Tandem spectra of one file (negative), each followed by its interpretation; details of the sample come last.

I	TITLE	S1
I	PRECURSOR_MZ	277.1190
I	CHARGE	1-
m/z: 80.9074 Int.: 6
m/z: 85.0407 Int.: 17 <C3H5N2O- loss of C11H12O3>
m/z: 91.0554 Int.: 18 <C7H7- loss of C7H10N2O4>
m/z: 114.0560 Int.: 10 <C5H8NO2- loss of C9H9NO2>
m/z: 123.0564 Int.: 30 <C6H7N2O- loss of C8H10O3>
m/z: 130.0507 Int.: 46 <C5H8NO3- loss of C9H9NO>
m/z: 141.0671 Int.: 12 <C6H9N2O2- loss of C8H8O2>
m/z: 160.0763 Int.: 36 <C10H10NO- loss of C4H7NO3>
m/z: 188.0709 Int.: 10 <C11H10NO2- loss of C3H7NO2>
m/z: 198.0929 Int.: 8 <C13H12NO- loss of CH5NO3>
m/z: 205.0984 Int.: 20 <C11H13N2O2- loss of C3H4O2>
m/z: 215.1210 Int.: 9
m/z: 216.1034 Int.: 14 <C13H14NO2- loss of CH3NO2>
m/z: 277.1187 Int.: 100 <C14H17N2O4- precursor>
$$$$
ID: [M-H]- of C14H18N2O4; a weak lead is NC(Cc1ccccc1)C(=O)N1CC(O)CC1C(=O)O or something close to it. Retention 2.9 min. CE 30.
Candidates for C14H18N2O4 [M-H]-, with the chance of each: NC(Cc1ccccc1)C(=O)N1CC(O)CC1C(=O)O: 55%; something else: 45%

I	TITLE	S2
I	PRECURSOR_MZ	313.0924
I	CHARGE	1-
m/z: 59.0138 Int.: 19 <C2H3O2->
m/z: 71.0137 Int.: 62 <C3H3O2->
m/z: 73.0295 Int.: 20 <C3H5O2->
m/z: 85.0295 Int.: 21 <C4H5O2->
m/z: 101.0241 Int.: 37 <C4H5O3->
m/z: 107.0501 Int.: 97 <C7H7O->
m/z: 113.0246 Int.: 34 <C5H5O3->
m/z: 151.0397 Int.: 100 <C8H7O3- loss of C6H10O5>
$$$$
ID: [M-H]- of C14H18O8; a weak lead is O=C(O)Cc1ccc(OC2OC(CO)C(O)C(O)C2O)cc1 or something close to it. Likely class: Organooxygen compounds. Retention 2.9 min. CE 30.
Candidates for C14H18O8 [M-H]-, with the chance of each: O=C(O)Cc1ccc(OC2OC(CO)C(O)C(O)C2O)cc1: 26%; something else: 74%

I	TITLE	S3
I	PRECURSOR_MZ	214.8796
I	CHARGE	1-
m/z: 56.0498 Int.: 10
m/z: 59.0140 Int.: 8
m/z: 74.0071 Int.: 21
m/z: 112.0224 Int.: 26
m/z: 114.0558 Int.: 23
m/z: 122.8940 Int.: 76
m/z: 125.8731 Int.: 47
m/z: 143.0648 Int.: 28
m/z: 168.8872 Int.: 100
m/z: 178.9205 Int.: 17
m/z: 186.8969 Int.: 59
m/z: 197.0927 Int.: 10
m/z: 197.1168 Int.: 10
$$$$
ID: Likely inorganic or metal-containing ion. The spectrum may be mixed. Retention 2.9 min. CE 30.

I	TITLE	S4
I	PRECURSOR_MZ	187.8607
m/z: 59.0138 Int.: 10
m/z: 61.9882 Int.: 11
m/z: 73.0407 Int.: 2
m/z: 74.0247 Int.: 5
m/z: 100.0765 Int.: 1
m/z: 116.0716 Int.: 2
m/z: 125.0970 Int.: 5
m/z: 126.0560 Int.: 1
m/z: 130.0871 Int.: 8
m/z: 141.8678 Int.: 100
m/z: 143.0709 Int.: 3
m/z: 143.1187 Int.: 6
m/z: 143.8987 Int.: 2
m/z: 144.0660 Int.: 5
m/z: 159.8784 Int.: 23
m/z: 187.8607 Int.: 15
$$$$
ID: Likely inorganic or metal-containing ion. Retention 2.9 min. CE 30.

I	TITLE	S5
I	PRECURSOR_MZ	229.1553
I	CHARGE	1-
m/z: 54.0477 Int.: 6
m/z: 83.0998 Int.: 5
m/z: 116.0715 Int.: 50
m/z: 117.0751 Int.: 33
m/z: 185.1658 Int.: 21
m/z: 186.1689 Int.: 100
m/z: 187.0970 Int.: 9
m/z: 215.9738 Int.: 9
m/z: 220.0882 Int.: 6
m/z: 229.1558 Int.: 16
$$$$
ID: C11H21N2O3-; most likely C11H22N2O3 as [M-H]-. No structure assigned. Much of the strong signal is not assigned to this ion. Retention 2.9 min. CE 30.

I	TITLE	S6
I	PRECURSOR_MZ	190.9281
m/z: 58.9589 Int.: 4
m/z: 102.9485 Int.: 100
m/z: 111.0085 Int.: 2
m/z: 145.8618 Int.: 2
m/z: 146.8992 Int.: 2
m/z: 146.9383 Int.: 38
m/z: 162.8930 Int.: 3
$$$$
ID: Likely inorganic or metal-containing ion. Retention 2.9 min. CE 30.

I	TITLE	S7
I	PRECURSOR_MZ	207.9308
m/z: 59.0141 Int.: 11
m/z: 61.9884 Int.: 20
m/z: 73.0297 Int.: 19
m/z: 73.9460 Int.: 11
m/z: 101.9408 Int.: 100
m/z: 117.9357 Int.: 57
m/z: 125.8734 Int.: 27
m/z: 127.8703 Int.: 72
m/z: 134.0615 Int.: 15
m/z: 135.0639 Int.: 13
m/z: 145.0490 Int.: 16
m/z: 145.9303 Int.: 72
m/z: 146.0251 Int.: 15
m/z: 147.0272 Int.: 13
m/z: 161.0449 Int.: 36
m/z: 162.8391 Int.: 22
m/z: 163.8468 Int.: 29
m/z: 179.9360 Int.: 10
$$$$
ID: Likely inorganic or metal-containing ion. Retention 2.9 min. CE 30.

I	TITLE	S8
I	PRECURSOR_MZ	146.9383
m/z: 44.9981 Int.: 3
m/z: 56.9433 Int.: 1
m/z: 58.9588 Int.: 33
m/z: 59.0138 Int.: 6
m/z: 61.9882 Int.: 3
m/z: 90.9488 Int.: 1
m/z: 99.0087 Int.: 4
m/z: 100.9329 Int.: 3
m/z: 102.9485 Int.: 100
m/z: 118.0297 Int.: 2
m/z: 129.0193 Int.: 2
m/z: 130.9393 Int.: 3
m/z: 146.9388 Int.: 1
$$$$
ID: Probably not a sample metabolite as such: iron adduct ion, FeC2H3O4-. Retention 2.9 min. CE 30.

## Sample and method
Source: Mus musculus
Instrument: Thermo Orbitrap Exploris 120
Extract: 80% methanol-water
Material: ileal contents
Dose: 24 mg/kg
Strain: C57BL/6J
Treatment: sodium fluoride (gavage)
Time: 8 weeks
Dataset: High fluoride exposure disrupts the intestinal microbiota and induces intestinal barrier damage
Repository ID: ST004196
